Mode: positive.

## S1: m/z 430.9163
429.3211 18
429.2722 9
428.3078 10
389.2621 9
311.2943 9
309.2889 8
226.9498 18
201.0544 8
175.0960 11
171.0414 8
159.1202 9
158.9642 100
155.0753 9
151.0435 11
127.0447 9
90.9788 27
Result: Likely inorganic or metal-containing ion. (p = 0.80). Retention 2281 s.

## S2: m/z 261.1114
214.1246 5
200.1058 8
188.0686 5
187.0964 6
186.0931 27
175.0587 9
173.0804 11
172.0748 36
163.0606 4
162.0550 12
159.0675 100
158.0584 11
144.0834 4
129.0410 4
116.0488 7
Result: Unassigned. Retention 1578 s.

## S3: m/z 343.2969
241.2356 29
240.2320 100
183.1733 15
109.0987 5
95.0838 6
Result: The ion is C19H39N2O3+. Class: Carboxylic acids and derivatives. A better scan would help confirm this. (p = 0.94). Retention 1516 s.

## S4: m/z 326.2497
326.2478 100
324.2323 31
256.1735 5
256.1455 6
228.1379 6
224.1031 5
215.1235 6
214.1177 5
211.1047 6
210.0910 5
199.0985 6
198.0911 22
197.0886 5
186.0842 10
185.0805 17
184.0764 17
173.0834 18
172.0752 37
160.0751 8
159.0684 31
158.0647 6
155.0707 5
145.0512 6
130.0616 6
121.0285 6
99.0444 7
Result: Tentative formulas, best first: C22H32NO+ (60% of fragment height). Retention 2098 s.

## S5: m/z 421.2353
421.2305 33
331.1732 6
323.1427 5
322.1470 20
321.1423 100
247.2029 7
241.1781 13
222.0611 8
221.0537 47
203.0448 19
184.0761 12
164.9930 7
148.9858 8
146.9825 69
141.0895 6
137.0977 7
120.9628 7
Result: Likely formula C18H39O7P ([M+Na]+, ion C18H39NaO7P+). Class: Organic phosphoric acids and derivatives. A better scan would help confirm this. (p = 0.93). Retention 2135 s.
Possible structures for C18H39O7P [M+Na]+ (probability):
- 0.16 Tri(butoxyethyl)phosphate, CCCCOCCOP(=O)(OCCOCCCC)OCCOCCCC
- 0.84 something else

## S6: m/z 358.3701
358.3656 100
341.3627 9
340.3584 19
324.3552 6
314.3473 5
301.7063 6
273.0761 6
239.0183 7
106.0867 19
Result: Peaks explained: 340.3584 C22H46NO+, 106.0867 C4H12NO2+. Likely formula C22H47NO2 ([M+H]+, ion C22H48NO2+). (p = 0.70). Retention 1713 s.
Possible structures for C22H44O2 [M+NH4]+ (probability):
- 0.16 behenic-acid, CCCCCCCCCCCCCCCCCCCCCC(=O)O
- 0.84 something else

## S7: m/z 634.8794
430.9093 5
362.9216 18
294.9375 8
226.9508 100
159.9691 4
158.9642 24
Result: Likely inorganic or metal-containing ion. (p = 0.80). Retention 2318 s.

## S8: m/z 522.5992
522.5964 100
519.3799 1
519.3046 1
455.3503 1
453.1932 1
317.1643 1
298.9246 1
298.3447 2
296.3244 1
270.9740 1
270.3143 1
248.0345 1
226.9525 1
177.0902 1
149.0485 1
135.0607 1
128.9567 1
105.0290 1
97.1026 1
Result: Fragment formulas: 298.3447 C20H44N+, 270.3143 C18H40N+, 97.1026 C7H13+. Tentative composition C36H76N+. Retention 2314 s.

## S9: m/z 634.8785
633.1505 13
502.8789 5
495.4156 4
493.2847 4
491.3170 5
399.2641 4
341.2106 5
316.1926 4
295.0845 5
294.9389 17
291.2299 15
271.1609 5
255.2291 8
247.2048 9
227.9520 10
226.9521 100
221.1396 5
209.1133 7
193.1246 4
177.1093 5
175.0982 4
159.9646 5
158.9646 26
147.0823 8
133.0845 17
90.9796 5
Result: Likely inorganic or metal-containing ion. A better scan would help confirm this. (p = 0.78). Retention 2212 s.

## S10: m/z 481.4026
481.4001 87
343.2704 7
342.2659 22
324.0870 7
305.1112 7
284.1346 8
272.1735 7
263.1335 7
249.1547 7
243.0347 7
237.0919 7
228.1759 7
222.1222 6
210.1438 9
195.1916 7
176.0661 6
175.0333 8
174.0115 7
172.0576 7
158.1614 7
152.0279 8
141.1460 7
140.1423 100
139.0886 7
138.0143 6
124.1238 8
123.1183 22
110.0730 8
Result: Tentative formulas, best first: C28H53N2O4+ (58% of fragment height). Retention 1116 s.

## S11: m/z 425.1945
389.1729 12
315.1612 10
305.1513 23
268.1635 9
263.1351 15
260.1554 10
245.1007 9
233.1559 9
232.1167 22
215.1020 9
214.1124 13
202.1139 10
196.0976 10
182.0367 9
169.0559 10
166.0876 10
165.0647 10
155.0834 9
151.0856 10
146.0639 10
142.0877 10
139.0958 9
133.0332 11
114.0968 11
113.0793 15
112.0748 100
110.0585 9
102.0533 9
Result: Tentative composition C20H29N2O8+. This spectrum alone may not be enough to confirm it. (p = 0.54). Retention 1096 s.

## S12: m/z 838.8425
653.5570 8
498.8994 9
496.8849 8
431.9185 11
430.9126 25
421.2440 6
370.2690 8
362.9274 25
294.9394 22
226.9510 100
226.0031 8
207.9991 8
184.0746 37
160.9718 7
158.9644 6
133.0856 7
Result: Likely salt cluster ion: C9H8O17F12P2Na7+. (p = 0.76). Retention 2139 s.

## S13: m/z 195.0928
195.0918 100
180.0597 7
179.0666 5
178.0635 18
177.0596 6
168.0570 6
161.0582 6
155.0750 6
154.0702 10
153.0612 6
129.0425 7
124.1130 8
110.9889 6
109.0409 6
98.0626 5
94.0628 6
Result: The ion is C13H11N2+. A better scan would help confirm this. Retention 985 s.

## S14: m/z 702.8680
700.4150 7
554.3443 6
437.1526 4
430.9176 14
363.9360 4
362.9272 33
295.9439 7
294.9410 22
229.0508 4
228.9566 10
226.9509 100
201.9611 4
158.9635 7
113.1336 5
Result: Likely salt cluster ion: C7H14O21P2Na9+. A better scan would help confirm this. (p = 0.72). Retention 2192 s.

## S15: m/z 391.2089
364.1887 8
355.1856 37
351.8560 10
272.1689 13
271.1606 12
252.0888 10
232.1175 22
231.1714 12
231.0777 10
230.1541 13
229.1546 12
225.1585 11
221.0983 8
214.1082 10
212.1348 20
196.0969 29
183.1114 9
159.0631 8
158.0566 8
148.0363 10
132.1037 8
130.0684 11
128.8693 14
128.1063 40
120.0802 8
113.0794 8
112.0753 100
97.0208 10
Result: Precursor loses 2 H2O to 355.1856, C6H10O5 to 229.1546. Retention 1040 s.

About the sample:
Organism: Pseudomonas aeruginosa
MS platform: maXis
Preparation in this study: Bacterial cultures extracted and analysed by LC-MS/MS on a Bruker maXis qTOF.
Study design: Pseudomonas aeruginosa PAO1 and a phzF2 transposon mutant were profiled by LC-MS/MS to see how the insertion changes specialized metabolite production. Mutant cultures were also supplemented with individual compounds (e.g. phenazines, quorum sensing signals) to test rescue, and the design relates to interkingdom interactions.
This injection: strain: PAO1 phzF2 transposon mutant; genotype: phzF2 transposon insertion mutant
Data set: Paeruginosa PAO1 - PhzF2 metabolomics
